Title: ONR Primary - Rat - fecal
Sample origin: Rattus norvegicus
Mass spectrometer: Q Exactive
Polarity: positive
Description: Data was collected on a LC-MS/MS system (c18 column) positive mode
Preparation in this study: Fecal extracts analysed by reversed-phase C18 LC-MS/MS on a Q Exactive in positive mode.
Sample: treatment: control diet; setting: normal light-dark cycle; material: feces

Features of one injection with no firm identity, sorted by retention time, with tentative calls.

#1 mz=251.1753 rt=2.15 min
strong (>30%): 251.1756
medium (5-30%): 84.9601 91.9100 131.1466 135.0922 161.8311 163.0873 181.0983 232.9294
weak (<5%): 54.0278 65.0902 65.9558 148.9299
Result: The ion is C14H23N2O2+. A better scan would help confirm this.

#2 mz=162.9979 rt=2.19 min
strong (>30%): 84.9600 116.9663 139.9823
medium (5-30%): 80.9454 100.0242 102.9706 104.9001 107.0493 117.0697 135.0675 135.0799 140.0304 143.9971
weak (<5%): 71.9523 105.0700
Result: Likely inorganic or metal-containing ion. Estimated probability 0.80.

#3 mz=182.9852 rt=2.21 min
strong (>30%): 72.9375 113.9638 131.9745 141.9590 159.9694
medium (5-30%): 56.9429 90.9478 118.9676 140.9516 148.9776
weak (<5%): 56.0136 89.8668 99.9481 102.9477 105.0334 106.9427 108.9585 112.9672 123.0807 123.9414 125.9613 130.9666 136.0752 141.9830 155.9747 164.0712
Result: Likely inorganic or metal-containing ion. Estimated probability 0.80.

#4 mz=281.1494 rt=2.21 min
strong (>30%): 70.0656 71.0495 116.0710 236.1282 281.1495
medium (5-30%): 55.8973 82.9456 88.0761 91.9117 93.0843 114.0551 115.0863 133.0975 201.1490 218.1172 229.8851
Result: Best ion formula, uncertain: C14H21N2O4+. Estimated probability 0.79.
Candidates for C14H20N2O4 [M+H]+, with the chance of each: NCCCC(NC(Cc1ccccc1)C(=O)O)C(=O)O: 0.17; 2-amino-5-[[2-(4-methoxyphenyl)acetyl]amino]pentanoic acid, COc1ccc(CC(=O)NCCCC(N)C(=O)O)cc1: 0.07; NCCCC(NC(=O)CCc1ccc(O)cc1)C(=O)O (in silico): 0.03; something else: 0.73

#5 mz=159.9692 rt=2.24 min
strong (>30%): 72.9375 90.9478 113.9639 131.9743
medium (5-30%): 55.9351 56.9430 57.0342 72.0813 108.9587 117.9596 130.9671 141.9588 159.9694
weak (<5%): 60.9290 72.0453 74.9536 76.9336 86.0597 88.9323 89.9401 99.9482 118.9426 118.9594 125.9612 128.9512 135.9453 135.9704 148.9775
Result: Likely inorganic or metal-containing ion. Estimated probability 0.80.

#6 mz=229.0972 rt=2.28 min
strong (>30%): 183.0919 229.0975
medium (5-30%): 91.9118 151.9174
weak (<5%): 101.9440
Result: Likely formula C13H12N2O2 ([M+H]+, ion C13H13N2O2+). Estimated probability 0.89.

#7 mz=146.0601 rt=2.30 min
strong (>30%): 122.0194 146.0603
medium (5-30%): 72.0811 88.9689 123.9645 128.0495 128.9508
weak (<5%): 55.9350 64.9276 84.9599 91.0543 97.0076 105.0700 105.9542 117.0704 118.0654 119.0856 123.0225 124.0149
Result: Fragment formulas: 128.0495 C9H6N+, 118.0654 C8H8N+, 91.0543 C7H7+. Best ion formula, uncertain: C9H8NO+.

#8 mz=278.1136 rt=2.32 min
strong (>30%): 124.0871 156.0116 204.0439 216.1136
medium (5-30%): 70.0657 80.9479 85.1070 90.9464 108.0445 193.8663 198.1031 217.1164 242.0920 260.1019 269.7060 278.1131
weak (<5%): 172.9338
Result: The ion is C13H16N3O4+. A better scan would help confirm this. Estimated probability 0.97.

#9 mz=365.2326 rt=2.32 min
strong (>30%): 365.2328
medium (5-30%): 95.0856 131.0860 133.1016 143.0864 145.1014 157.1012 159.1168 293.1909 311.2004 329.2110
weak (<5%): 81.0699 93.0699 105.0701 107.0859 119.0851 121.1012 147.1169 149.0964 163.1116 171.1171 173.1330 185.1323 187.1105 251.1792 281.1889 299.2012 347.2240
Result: Mass differences fit 2 H2O to 329.2110, 3 H2O to 311.2004. Fragments with one fitting formula: 159.1168 C12H15+, 157.1012 C12H13+, 145.1014 C11H13+, 131.0860 C10H11+, 95.0856 C7H11+.

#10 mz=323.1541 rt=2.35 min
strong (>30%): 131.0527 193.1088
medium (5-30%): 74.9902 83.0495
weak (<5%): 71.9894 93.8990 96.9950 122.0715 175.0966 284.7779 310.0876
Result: Candidate ion formulas, none certain: C15H23N4O2S+ 0.21. Fragments with one fitting formula: 83.0495 C5H7O+.

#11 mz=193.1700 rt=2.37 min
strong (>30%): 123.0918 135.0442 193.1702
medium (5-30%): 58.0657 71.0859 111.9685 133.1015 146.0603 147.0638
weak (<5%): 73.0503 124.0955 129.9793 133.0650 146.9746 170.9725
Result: Peaks explained: 123.0918 C7H11N2+, 71.0859 C5H11+. Best ion formula, uncertain: C12H21N2+. Estimated probability 0.88.

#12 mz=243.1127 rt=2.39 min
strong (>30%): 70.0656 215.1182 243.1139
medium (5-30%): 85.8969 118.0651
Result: Likely formula C14H14N2O2 ([M+H]+, ion C14H15N2O2+). Estimated probability 0.88.
Candidates, with the chance of each: O=C1C2Cc3ccccc3N2C(=O)C2CCCN12 as [M+H]+: 0.22; O=C1NC(=Cc2ccccc2)C(=O)N2CCCC12 as [M+H]+: 0.10; cyclo(tyrosyl-prolyl), O=C1NC(Cc2ccc(O)cc2)C(=O)N2CCCC12 as [M+H-H2O]+: 0.08; something else: 0.60

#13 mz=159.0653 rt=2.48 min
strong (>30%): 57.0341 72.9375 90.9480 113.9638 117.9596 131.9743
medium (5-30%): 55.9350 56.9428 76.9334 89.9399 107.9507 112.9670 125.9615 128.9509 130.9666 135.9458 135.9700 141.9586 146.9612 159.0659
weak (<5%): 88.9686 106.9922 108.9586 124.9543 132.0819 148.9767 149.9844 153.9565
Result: Best ion formula, uncertain: C7H11O4+. A better scan would help confirm this. Much of the strong signal is not assigned to this ion.

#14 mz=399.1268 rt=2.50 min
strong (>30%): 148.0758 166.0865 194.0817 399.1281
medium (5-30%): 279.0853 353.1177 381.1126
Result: Peaks explained: 194.0817 C10H12NO3+, 166.0865 C9H12NO2+, 148.0758 C9H10NO+. [M+Na]+ of C17H20N4O6, probably Riboflavin, Cc1cc2nc3c(=O)[nH]c(=O)nc-3n(CC(O)C(O)C(O)CO)c2cc1C. Estimated probability 0.86.
Candidates for C17H20N4O6 [M+Na]+, with the chance of each: Riboflavin, Cc1cc2nc3c(=O)[nH]c(=O)nc-3n(CC(O)C(O)C(O)CO)c2cc1C: 0.86; something else: 0.14

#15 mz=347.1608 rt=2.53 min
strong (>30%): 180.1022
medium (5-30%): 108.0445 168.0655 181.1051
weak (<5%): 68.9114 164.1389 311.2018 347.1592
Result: Best ion formula, uncertain: C18H23N2O5+. A better scan would help confirm this. Estimated probability 0.52.

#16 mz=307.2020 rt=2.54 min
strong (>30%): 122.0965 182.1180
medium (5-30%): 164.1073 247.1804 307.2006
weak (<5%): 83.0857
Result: Peaks explained: 247.1804 C15H23N2O+, 182.1180 C10H16NO2+, 122.0965 C8H12N+. Likely formula C17H26N2O3 ([M+H]+, ion C17H27N2O3+). Estimated probability 0.79.

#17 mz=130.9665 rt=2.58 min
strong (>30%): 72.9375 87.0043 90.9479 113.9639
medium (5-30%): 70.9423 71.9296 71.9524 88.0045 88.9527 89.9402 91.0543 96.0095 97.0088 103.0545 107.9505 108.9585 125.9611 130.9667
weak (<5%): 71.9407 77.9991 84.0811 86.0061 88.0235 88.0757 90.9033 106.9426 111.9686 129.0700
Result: Likely inorganic or metal-containing ion. Estimated probability 0.80.

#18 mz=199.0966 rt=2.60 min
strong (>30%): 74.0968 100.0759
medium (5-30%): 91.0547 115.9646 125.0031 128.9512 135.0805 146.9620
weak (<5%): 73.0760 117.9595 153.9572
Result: Best ion formula, uncertain: C10H15O4+. A better scan would help confirm this. Much of the strong signal is not assigned to this ion.

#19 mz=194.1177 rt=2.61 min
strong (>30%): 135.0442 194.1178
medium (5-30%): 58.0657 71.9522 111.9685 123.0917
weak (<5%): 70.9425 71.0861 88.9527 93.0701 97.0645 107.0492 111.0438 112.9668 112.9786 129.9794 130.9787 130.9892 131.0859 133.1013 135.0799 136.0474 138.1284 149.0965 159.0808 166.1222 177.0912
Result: Assigned ions: 177.0912 C11H13O2+, 135.0442 C8H7O2+, 133.1013 C10H13+, 107.0492 C7H7O+, 58.0657 C3H8N+. Likely formula C11H16NO2 ([M]+, ion C11H16NO2+). Estimated probability 0.79.
Candidates for C11H16NO2 [M]+, with the chance of each: (4-carboxyphenyl)methyl-trimethylazanium, C[N+](C)(C)Cc1ccc(C(=O)O)cc1: 0.48; (3-carboxyphenyl)methyl-trimethylazanium, C[N+](C)(C)Cc1cccc(C(=O)O)c1: 0.03; something else: 0.49
